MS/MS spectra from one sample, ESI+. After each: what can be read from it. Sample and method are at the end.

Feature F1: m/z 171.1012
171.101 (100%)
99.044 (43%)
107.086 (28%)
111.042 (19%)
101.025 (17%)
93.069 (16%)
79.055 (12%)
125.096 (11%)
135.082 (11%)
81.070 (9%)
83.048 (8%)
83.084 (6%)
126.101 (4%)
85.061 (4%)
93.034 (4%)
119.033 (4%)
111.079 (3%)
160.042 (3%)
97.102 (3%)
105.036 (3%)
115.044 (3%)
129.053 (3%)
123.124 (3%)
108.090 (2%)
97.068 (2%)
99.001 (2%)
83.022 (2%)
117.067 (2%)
Ion C9H15O3+, likely [M+H]+ of C9H14O3; structure open. A better scan would help confirm this. It comes off at 230 s.
Assigned peaks: 171.101 C9H15O3+ (precursor) | 125.096 C8H13O+ (CH2O2 lost) | 107.086 C8H11+ (CH2O2 + H2O lost) | 99.044 C5H7O2+ (C4H8O lost) | 81.070 C6H9+ (C3H6O3 lost) | 79.055 C6H7+ (C3H8O3 lost)

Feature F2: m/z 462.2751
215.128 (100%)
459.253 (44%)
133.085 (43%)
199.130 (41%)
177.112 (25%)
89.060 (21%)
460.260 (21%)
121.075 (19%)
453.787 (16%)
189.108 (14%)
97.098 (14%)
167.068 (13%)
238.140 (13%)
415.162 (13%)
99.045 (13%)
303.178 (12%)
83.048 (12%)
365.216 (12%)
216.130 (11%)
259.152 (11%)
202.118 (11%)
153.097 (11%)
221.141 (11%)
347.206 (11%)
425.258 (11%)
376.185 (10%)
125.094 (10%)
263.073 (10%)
Fragments with one fitting formula: 121.075 C7H9N2+, 89.060 C4H9O2+. Often a marker: 89.060 (polyethylene glycol unit); isomers are possible. No formula scored well. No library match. It comes off at 230 s.

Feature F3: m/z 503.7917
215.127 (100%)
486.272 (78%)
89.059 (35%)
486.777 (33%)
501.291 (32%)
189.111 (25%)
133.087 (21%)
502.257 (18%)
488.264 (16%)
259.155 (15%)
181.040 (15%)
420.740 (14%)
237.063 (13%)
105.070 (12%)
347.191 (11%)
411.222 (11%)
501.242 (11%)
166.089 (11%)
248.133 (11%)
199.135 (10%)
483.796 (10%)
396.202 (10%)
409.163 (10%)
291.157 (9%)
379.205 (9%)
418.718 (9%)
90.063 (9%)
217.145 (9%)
Fragments with one fitting formula: 105.070 C8H9+, 89.059 C4H9O2+. Often a marker: 89.059 (polyethylene glycol unit); isomers are possible. No formula scored well. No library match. It comes off at 231 s.

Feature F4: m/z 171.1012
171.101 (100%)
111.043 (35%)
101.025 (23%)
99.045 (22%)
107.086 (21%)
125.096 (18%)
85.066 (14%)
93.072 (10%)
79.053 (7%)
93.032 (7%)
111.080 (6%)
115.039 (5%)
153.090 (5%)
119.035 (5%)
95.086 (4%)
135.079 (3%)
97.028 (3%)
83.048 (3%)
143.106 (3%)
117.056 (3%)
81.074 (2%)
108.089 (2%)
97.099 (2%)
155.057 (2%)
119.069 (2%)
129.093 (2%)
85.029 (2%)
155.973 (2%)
Composition C9H15O3+; not identified further. A better scan would help confirm this. It comes off at 232 s.

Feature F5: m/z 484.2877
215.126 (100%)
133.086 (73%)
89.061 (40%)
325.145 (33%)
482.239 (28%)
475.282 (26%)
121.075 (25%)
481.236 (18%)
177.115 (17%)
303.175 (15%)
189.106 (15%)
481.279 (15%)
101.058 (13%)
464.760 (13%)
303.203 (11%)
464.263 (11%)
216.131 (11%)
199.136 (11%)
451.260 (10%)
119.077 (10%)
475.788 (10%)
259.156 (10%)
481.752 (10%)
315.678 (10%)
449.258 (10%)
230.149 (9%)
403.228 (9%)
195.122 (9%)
Best ion formula, uncertain: C25H42NO8+. A better scan would help confirm this. It comes off at 232 s.

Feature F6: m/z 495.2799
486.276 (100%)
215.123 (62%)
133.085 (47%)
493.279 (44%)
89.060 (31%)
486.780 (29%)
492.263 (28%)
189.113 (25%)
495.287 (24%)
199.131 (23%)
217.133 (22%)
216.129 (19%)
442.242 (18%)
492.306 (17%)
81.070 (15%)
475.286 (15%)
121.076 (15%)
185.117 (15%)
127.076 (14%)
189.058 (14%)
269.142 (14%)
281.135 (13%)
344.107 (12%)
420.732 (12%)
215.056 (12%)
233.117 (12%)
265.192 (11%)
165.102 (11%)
Best ion formula, uncertain: C23H43O11+. A better scan would help confirm this. Much of the strong signal is not assigned to this ion. It comes off at 232 s.

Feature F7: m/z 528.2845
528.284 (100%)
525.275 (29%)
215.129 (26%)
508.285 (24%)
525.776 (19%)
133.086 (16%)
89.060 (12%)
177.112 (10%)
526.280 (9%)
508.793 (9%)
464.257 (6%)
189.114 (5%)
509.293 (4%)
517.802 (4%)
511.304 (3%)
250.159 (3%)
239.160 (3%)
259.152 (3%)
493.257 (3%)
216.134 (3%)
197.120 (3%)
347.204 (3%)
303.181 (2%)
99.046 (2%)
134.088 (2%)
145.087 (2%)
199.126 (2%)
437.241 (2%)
Fragments with one fitting formula: 133.086 C6H13O3+, 89.060 C4H9O2+. Often a marker: 133.086 (polyethylene glycol unit), 89.060 (polyethylene glycol unit); isomers are possible. No formula scored well. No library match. It comes off at 234 s.

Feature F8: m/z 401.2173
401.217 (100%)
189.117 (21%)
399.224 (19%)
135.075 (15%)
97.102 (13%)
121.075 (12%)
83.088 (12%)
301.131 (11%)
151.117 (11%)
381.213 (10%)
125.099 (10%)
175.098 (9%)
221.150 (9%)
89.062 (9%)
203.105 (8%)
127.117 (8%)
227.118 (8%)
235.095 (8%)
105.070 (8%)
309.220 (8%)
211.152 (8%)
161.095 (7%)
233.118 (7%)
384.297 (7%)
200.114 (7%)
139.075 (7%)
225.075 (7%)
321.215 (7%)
Best ion formula, uncertain: C20H33O8+. A better scan would help confirm this. It comes off at 234 s.

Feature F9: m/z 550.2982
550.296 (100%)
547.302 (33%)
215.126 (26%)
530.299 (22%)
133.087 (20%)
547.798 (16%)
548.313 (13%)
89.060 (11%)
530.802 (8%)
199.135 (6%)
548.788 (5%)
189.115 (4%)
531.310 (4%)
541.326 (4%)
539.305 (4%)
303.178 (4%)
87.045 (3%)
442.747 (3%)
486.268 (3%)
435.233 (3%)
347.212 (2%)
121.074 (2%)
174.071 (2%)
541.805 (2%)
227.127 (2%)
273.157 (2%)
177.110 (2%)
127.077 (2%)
Fragments with one fitting formula: 89.060 C4H9O2+, 87.045 C4H7O2+. Often a marker: 89.060 (polyethylene glycol unit); isomers are possible. No formula scored well. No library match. It comes off at 235 s.

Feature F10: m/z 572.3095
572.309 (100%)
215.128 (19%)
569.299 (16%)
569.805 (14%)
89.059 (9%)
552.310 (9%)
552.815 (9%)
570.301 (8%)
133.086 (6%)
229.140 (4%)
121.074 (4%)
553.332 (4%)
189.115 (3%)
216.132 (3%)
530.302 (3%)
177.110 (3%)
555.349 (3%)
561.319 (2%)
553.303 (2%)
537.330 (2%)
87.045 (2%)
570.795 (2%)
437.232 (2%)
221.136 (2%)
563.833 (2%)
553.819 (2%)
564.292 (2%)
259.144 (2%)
Fragments with one fitting formula: 133.086 C6H13O3+, 89.059 C4H9O2+. Often a marker: 133.086 (polyethylene glycol unit), 89.059 (polyethylene glycol unit); isomers are possible. No formula scored well. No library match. It comes off at 236 s.

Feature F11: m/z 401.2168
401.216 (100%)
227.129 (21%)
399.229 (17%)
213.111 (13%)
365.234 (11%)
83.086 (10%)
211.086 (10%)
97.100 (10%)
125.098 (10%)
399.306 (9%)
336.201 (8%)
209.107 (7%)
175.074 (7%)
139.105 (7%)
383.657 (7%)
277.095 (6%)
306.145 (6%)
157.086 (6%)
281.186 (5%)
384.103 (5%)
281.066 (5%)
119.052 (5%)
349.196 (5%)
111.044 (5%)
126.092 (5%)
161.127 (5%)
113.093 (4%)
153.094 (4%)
Best ion formula, uncertain: C20H33O8+. It comes off at 236 s.

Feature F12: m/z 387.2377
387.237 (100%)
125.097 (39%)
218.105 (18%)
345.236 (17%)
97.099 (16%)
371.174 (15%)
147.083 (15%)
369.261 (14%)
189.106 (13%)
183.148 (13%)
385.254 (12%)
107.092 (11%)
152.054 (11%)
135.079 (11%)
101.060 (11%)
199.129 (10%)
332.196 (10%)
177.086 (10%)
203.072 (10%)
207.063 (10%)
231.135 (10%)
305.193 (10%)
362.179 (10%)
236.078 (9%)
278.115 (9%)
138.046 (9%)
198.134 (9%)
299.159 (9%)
Best ion formula, uncertain: C20H35O7+. A better scan would help confirm this. Much of the strong signal is not assigned to this ion. It comes off at 238 s.

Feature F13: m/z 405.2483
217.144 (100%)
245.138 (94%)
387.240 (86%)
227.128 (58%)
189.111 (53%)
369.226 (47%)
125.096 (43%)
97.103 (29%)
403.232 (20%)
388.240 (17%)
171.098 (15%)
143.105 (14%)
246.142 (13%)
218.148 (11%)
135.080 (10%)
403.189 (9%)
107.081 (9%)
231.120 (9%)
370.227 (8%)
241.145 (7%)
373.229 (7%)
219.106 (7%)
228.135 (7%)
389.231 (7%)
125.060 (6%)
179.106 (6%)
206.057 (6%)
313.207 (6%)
Best ion formula, uncertain: C20H37O8+. A better scan would help confirm this. It comes off at 238 s.

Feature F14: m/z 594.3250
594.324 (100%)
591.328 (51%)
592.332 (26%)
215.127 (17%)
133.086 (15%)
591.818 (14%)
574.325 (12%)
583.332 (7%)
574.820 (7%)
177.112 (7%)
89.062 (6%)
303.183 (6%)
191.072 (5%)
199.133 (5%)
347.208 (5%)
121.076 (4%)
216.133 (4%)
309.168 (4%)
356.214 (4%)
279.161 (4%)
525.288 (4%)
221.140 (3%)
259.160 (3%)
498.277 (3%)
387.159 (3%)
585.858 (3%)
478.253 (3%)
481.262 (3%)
Fragments with one fitting formula: 133.086 C6H13O3+, 121.076 C7H9N2+. Often a marker: 133.086 (polyethylene glycol unit); isomers are possible. No formula scored well. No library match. It comes off at 238 s.

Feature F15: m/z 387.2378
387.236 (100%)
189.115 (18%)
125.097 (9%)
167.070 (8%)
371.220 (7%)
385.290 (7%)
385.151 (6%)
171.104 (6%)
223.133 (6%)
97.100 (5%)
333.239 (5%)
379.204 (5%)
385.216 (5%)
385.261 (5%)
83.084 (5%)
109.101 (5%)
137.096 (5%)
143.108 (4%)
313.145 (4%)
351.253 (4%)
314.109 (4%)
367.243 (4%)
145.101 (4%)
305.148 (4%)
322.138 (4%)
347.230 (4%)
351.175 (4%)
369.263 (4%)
Best ion formula, uncertain: C20H35O7+. A better scan would help confirm this. It comes off at 239 s.

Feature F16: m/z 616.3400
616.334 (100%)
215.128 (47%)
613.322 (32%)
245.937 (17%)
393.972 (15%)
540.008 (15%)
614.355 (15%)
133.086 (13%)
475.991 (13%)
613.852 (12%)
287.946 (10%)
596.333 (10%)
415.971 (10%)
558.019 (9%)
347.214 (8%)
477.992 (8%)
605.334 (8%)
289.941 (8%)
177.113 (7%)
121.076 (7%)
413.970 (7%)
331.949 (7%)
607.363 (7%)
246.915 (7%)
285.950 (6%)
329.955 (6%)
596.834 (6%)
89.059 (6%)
Losses from the precursor: HF to 596.333. Fragments with one fitting formula: 133.086 C6H13O3+, 121.076 C7H9N2+, 89.059 C4H9O2+. Often a marker: 133.086 (polyethylene glycol unit); isomers are possible. No formula scored well. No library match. It comes off at 240 s.

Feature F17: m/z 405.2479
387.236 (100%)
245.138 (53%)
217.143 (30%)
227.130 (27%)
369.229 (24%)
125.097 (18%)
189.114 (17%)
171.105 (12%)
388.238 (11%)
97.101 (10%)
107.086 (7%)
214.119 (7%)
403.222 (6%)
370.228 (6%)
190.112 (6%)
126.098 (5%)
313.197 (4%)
Best ion formula, uncertain: C20H37O8+. A better scan would help confirm this. It comes off at 240 s.
Assigned peaks: 387.236 C20H35O7+ (H2O lost) | 245.138 C12H21O5+ | 217.143 C11H21O4+ | 125.097 C8H13O+ | 107.086 C8H11+ | 97.101 C7H13+

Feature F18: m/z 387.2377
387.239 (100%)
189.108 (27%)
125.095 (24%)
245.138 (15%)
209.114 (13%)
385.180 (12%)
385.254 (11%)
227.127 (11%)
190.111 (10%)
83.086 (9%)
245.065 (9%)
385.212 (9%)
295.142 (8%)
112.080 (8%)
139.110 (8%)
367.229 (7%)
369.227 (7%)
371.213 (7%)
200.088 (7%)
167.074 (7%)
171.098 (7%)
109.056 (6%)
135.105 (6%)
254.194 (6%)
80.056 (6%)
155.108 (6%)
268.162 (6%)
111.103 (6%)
Best ion formula, uncertain: C20H35O7+. A better scan would help confirm this. It comes off at 240 s.

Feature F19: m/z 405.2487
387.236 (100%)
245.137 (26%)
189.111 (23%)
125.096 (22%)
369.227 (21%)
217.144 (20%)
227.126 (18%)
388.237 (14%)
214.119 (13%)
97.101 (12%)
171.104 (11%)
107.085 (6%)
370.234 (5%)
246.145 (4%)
Best ion formula, uncertain: C20H37O8+. It comes off at 241 s.
Assigned peaks: 387.236 C20H35O7+ (H2O lost) | 369.227 C20H33O6+ (2 H2O lost) | 245.137 C12H21O5+ | 217.144 C11H21O4+ | 125.096 C8H13O+ | 107.085 C8H11+ | 97.101 C7H13+
